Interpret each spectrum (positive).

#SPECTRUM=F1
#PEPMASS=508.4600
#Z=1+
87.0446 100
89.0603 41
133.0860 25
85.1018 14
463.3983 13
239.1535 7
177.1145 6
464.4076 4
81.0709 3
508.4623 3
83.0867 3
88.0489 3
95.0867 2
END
Low-mass fragments fit 89.0603 C4H9O2+, 87.0446 C4H7O2+, 85.1018 C6H13+. Commonly read as 89.0603 (polyethylene glycol unit), though other structures fit. RT = 6.0 min

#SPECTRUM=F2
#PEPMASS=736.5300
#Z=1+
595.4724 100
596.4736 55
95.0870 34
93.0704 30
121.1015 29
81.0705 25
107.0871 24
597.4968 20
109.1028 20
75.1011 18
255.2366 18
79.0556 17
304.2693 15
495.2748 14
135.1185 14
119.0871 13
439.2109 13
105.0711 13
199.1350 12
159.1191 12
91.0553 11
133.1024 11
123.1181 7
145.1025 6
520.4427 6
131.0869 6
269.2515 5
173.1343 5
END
Low-mass fragments fit 133.1024 C10H13+, 121.1015 C9H13+, 93.0704 C7H9+, 91.0553 C7H7+, 81.0705 C6H9+. RT = 6.0 min

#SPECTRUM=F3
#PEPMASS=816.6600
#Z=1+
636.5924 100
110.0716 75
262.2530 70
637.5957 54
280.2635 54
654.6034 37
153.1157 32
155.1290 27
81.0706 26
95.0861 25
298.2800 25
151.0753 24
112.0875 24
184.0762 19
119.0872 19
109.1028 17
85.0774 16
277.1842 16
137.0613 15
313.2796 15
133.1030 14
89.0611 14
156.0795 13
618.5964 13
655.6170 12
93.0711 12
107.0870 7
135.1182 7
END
C46H90NO10+; most likely C46H89NO10 as [M+H]+. No structure assigned. Estimated probability 0.79. RT = 6.0 min.
Fragment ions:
81.0706 = C6H9+
93.0711 = C7H9+
95.0861 = C7H11+
151.0753 = C9H11O2+
184.0762 = C12H10NO+
262.2530 = C18H32N+
277.1842 = C20H23N+•
280.2635 = C18H34NO+
636.5924 = C40H78NO4+
637.5957 = C44H77O2+
654.6034 = C40H80NO5+

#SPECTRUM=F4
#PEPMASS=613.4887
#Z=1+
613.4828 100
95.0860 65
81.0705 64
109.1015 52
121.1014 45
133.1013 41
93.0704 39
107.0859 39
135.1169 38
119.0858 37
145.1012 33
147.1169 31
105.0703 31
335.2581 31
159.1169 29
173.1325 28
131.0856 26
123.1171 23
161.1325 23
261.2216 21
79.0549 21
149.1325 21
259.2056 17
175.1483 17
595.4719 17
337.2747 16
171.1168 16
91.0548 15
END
Low-mass fragments fit 173.1325 C13H17+, 171.1168 C13H15+, 161.1325 C12H17+, 159.1169 C12H15+, 149.1325 C11H17+, 147.1169 C11H15+, 145.1012 C11H13+, 135.1169 C10H15+, 133.1013 C10H13+, 131.0856 C10H11+, 123.1171 C9H15+, 121.1014 C9H13+, 119.0858 C9H11+, 109.1015 C8H13+, 107.0859 C8H11+, 105.0703 C8H9+, 95.0860 C7H11+, 93.0704 C7H9+, 91.0548 C7H7+, 81.0705 C6H9+, 79.0549 C6H7+. Commonly read as 91.0548 (benzyl or tropylium), though other structures fit. RT = 6.1 min

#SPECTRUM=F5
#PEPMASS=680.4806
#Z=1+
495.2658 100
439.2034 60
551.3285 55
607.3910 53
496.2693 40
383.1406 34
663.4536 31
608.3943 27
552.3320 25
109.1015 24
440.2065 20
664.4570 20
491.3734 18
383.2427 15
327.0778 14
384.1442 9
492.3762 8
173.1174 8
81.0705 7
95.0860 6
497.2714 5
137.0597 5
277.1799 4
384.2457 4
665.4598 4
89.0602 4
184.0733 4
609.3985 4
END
[M+NH4]+ of C42H63O4P, probably Tris(2,4-di-tert-butylphenyl)phosphate, CC(C)(C)c1ccc(OP(=O)(Oc2ccc(C(C)(C)C)cc2C(C)(C)C)Oc2ccc(C(C)(C)C)cc2C(C)(C)C)c(C(C)(C)C)c1. Likely class: Organic phosphoric acids and derivatives. Estimated probability 0.83. RT = 6.1 min.
Fragment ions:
81.0705 = C6H9+
95.0860 = C7H11+
109.1015 = C8H13+
327.0778 = C18H16O4P+
383.1406 = C22H24O4P+
439.2034 = C26H32O4P+
495.2658 = C30H40O4P+
551.3285 = C34H48O4P+
607.3910 = C38H56O4P+ (C4H11N lost)
663.4536 = C42H64O4P+ (NH3 lost)
Ranked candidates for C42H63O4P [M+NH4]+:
Tris(2,4-di-tert-butylphenyl)phosphate, CC(C)(C)c1ccc(OP(=O)(Oc2ccc(C(C)(C)C)cc2C(C)(C)C)Oc2ccc(C(C)(C)C)cc2C(C)(C)C)c(C(C)(C)C)c1, p=0.83
something else, p=0.17

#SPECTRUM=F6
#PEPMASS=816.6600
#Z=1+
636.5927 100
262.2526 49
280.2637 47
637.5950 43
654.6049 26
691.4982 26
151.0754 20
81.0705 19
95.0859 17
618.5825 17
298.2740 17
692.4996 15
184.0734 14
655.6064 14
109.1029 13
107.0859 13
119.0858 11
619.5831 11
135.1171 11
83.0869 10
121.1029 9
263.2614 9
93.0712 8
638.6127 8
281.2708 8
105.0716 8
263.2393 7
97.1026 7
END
Tentatively the lipid HexCer 40:1;O4 (C46H89NO10, [M+H]+). Estimated probability 0.65. RT = 6.1 min.
Fragment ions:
81.0705 = C6H9+
95.0859 = C7H11+
107.0859 = C8H11+
119.0858 = C9H11+
135.1171 = C10H15+
151.0754 = C9H11O2+
184.0734 = C9H12O4+•
262.2526 = C18H32N+
280.2637 = C18H34NO+
298.2740 = C18H36NO2+
618.5825 = C40H76NO3+
619.5831 = C44H75O+
636.5927 = C40H78NO4+
638.6127 = C40H80NO4+
654.6049 = C40H80NO5+
655.6064 = C44H79O3+

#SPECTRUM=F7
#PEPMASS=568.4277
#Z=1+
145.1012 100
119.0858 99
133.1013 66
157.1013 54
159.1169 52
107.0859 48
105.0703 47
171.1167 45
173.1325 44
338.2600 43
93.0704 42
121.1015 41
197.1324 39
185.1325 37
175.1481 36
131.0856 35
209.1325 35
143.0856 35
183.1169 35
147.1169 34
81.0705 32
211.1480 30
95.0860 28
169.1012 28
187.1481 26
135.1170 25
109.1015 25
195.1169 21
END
Tentative formulas, best first: C36H59NO2P+ 0.14. Low-mass fragments fit 173.1325 C13H17+, 171.1167 C13H15+, 169.1012 C13H13+, 159.1169 C12H15+, 157.1013 C12H13+, 147.1169 C11H15+, 145.1012 C11H13+, 143.0856 C11H11+, 135.1170 C10H15+, 133.1013 C10H13+, 131.0856 C10H11+, 121.1015 C9H13+, 119.0858 C9H11+, 109.1015 C8H13+, 107.0859 C8H11+, 105.0703 C8H9+, 95.0860 C7H11+, 93.0704 C7H9+, 81.0705 C6H9+. RT = 6.1 min

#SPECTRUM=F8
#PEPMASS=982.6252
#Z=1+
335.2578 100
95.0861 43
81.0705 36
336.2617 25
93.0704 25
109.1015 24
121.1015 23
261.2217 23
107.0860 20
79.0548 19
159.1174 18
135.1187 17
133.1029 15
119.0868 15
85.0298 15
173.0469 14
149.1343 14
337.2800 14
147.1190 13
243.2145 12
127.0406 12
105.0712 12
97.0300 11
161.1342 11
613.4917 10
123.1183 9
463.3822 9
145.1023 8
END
Low-mass fragments fit 159.1174 C12H15+, 145.1023 C11H13+, 121.1015 C9H13+, 109.1015 C8H13+, 107.0860 C8H11+, 95.0861 C7H11+, 93.0704 C7H9+, 81.0705 C6H9+, 79.0548 C6H7+. RT = 6.2 min

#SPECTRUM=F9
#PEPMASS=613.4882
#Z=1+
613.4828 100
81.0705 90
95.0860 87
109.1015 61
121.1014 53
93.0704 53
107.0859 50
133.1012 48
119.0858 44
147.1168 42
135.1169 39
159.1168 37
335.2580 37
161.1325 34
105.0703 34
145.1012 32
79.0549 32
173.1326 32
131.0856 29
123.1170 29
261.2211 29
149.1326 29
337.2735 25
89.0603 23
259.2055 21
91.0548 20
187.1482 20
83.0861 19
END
Low-mass fragments fit 173.1326 C13H17+, 161.1325 C12H17+, 159.1168 C12H15+, 149.1326 C11H17+, 147.1168 C11H15+, 145.1012 C11H13+, 135.1169 C10H15+, 133.1012 C10H13+, 131.0856 C10H11+, 123.1170 C9H15+, 121.1014 C9H13+, 119.0858 C9H11+, 109.1015 C8H13+, 107.0859 C8H11+, 105.0703 C8H9+, 95.0860 C7H11+, 93.0704 C7H9+, 91.0548 C7H7+, 89.0603 C4H9O2+, 83.0861 C6H11+, 81.0705 C6H9+, 79.0549 C6H7+. Commonly read as 91.0548 (benzyl or tropylium), 89.0603 (polyethylene glycol unit), though other structures fit. RT = 6.2 min

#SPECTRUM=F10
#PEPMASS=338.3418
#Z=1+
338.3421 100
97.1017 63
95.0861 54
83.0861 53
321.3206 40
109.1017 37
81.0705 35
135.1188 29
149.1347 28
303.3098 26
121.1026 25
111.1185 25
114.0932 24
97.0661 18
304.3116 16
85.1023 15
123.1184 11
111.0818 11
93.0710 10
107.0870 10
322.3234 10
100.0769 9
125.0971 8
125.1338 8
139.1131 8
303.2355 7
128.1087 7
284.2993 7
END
Tentatively the lipid FA 22:1 amide (C22H43NO, [M+H]+). This scan alone may not settle the call. Estimated probability 0.51. RT = 6.3 min.
Fragment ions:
81.0705 = C6H9+
83.0861 = C6H11+
85.1023 = C6H13+
93.0710 = C7H9+
95.0861 = C7H11+
97.1017 = C7H13+
100.0769 = C5H10NO+
109.1017 = C8H13+
125.0971 = C8H13O+
125.1338 = C9H17+
139.1131 = C9H15O+
338.3421 = C22H44NO+ precursor

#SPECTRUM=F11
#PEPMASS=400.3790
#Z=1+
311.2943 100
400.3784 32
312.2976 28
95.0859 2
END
Tentatively 2-hydroxyethyl-dimethyl-(2-octadecanoyloxyethyl)azanium, CCCCCCCCCCCCCCCCCC(=O)OCC[N+](C)(C)CCO or a related isomer (C24H50NO3, [M]+). Estimated probability 0.59. RT = 6.4 min.
Fragment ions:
311.2943 = C20H39O2+ (C4H11NO lost)
400.3784 = C24H50NO3+ precursor
Ranked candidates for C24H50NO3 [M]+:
2-hydroxyethyl-dimethyl-(2-octadecanoyloxyethyl)azanium, CCCCCCCCCCCCCCCCCC(=O)OCC[N+](C)(C)CCO, p=0.59
something else, p=0.41

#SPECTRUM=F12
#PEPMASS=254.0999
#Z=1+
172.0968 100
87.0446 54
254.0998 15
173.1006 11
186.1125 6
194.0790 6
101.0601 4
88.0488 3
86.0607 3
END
Tentatively 2-[acetyl(2-acetyloxyethyl)amino]ethyl acetate, CC(=O)OCCN(CCOC(C)=O)C(C)=O (C10H17NO5, [M+Na]+). Estimated probability 0.65. RT = 6.4 min.
Fragment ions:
87.0446 = C4H7O2+
101.0601 = C5H9O2+
172.0968 = C8H14NO3+ (C2H3NaO2 lost)
186.1125 = C9H16NO3+ (CHNaO2 lost)
194.0790 = C8H13NNaO3+ (C2H4O2 lost)
254.0998 = C10H17NNaO5+ precursor
Ranked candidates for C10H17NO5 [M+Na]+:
2-[acetyl(2-acetyloxyethyl)amino]ethyl acetate, CC(=O)OCCN(CCOC(C)=O)C(C)=O, p=0.65
something else, p=0.35

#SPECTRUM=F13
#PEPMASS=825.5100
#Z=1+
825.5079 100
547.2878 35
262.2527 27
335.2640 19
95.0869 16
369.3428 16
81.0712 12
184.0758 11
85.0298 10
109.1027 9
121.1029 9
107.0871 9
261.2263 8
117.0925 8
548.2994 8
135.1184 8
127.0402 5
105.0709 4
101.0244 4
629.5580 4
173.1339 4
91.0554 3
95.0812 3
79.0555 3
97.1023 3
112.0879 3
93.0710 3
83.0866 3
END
Low-mass fragments fit 105.0709 C8H9+, 101.0244 C4H5O3+. RT = 6.4 min

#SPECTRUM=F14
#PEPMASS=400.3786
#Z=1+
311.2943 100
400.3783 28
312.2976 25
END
Tentatively 2-hydroxyethyl-dimethyl-(2-octadecanoyloxyethyl)azanium, CCCCCCCCCCCCCCCCCC(=O)OCC[N+](C)(C)CCO or a related isomer (C24H50NO3, [M]+). Estimated probability 0.59. RT = 6.5 min.
Fragment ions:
311.2943 = C20H39O2+ (C4H11NO lost)
400.3783 = C24H50NO3+ precursor
Ranked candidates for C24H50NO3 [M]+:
2-hydroxyethyl-dimethyl-(2-octadecanoyloxyethyl)azanium, CCCCCCCCCCCCCCCCCC(=O)OCC[N+](C)(C)CCO, p=0.59
something else, p=0.41

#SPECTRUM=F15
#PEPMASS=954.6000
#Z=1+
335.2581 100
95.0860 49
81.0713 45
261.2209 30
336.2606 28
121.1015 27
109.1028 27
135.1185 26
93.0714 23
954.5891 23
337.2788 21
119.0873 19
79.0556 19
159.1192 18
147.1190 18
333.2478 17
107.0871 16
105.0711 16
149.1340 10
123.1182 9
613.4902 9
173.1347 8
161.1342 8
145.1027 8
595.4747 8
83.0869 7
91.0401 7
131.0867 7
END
Low-mass fragments fit 131.0867 C10H11+, 121.1015 C9H13+, 95.0860 C7H11+. RT = 6.5 min

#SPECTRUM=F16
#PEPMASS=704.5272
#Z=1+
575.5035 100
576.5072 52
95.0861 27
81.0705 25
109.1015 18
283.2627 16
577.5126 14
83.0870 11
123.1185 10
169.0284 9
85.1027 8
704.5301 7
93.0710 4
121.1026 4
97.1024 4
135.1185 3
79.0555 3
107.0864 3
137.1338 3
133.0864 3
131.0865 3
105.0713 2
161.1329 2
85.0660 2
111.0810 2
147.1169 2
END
C38H75NO8P+; most likely C38H71O8P as [M+NH4]+. No structure assigned. Likely class: Glycerophospholipids. Estimated probability 0.95. RT = 6.5 min.
Fragment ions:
81.0705 = C6H9+
93.0710 = C7H9+
95.0861 = C7H11+
109.1015 = C8H13+
283.2627 = C18H35O2+
575.5035 = C37H67O4+
704.5301 = C38H75NO8P+ precursor
Ranked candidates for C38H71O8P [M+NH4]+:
CCCCCC=CCC=CCCCCCCCC(=O)OC(COC(=O)CCCCCCCCCCCCCCC)COP(=O)(O)OC, p=0.30
CCCCCC=CCC=CCCCCCCCC(=O)OCC(COP(=O)(O)OC)OC(=O)CCCCCCCCCCCCCCC (in silico), p=0.04
something else, p=0.66

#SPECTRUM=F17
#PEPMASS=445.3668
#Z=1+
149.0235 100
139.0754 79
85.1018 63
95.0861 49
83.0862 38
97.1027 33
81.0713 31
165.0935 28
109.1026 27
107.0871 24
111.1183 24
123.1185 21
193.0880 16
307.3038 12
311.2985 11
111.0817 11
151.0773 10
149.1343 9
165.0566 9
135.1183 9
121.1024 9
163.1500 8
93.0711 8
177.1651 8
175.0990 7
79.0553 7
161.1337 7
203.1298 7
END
Ion formula C29H49O3+; adduct and structure open. Likely class: Prenol lipids. This scan alone may not settle the call. Estimated probability 0.95. RT = 6.5 min.
Fragment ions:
79.0553 = C6H7+
83.0862 = C6H11+
85.1018 = C6H13+
93.0711 = C7H9+
95.0861 = C7H11+
111.0817 = C7H11O+
121.1024 = C9H13+
139.0754 = C8H11O2+
149.0235 = C8H5O3+
161.1337 = C12H17+
177.1651 = C13H21+

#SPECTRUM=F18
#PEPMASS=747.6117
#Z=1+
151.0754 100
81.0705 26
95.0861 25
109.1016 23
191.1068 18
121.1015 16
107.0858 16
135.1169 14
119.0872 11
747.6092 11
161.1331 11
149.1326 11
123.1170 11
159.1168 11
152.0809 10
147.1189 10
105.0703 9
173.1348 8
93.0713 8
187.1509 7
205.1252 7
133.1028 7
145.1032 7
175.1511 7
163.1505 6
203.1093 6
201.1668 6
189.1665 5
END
Low-mass fragments fit 161.1331 C12H17+, 159.1168 C12H15+, 149.1326 C11H17+, 135.1169 C10H15+, 123.1170 C9H15+, 121.1015 C9H13+, 109.1016 C8H13+, 107.0858 C8H11+, 105.0703 C8H9+, 95.0861 C7H11+, 81.0705 C6H9+. RT = 6.5 min

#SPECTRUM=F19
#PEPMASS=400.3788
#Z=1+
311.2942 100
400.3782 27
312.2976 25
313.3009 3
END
Tentatively 2-hydroxyethyl-dimethyl-(2-octadecanoyloxyethyl)azanium, CCCCCCCCCCCCCCCCCC(=O)OCC[N+](C)(C)CCO or a related isomer (C24H50NO3, [M]+). Estimated probability 0.59. RT = 6.6 min.
Fragment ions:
311.2942 = C20H39O2+ (C4H11NO lost)
400.3782 = C24H50NO3+ precursor
Ranked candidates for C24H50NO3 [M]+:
2-hydroxyethyl-dimethyl-(2-octadecanoyloxyethyl)azanium, CCCCCCCCCCCCCCCCCC(=O)OCC[N+](C)(C)CCO, p=0.59
something else, p=0.41

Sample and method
Source: Zea mays
MS platform: Q-Exactive
This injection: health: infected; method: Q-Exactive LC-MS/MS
Dataset: 3D-Maize I
Repository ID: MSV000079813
